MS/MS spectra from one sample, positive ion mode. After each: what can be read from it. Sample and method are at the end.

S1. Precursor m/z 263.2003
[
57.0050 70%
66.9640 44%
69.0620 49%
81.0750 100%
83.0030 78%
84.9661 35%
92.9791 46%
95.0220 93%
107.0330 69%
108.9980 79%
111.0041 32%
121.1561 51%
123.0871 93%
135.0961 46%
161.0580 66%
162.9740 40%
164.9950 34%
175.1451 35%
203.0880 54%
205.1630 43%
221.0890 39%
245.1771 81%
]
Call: Best ion formula, uncertain: C17H27O2+. Much of the strong signal is not assigned to this ion. RT 825 s.

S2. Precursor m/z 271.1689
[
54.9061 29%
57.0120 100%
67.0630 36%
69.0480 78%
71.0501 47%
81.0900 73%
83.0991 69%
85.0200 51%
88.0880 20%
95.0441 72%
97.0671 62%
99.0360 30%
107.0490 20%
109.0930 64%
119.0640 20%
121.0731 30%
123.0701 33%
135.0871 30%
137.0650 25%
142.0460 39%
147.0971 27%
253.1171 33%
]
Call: Formula: undetermined. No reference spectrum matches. RT 825 s.

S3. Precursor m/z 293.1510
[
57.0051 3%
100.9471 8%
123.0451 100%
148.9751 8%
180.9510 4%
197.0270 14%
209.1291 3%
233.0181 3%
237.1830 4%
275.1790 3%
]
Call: Best ion formula, uncertain: C15H26KO3+. This ion alone may not settle the call. RT 825 s.

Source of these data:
Organism: Homo sapiens
Acquired on: Orbitrap Eclipse
Study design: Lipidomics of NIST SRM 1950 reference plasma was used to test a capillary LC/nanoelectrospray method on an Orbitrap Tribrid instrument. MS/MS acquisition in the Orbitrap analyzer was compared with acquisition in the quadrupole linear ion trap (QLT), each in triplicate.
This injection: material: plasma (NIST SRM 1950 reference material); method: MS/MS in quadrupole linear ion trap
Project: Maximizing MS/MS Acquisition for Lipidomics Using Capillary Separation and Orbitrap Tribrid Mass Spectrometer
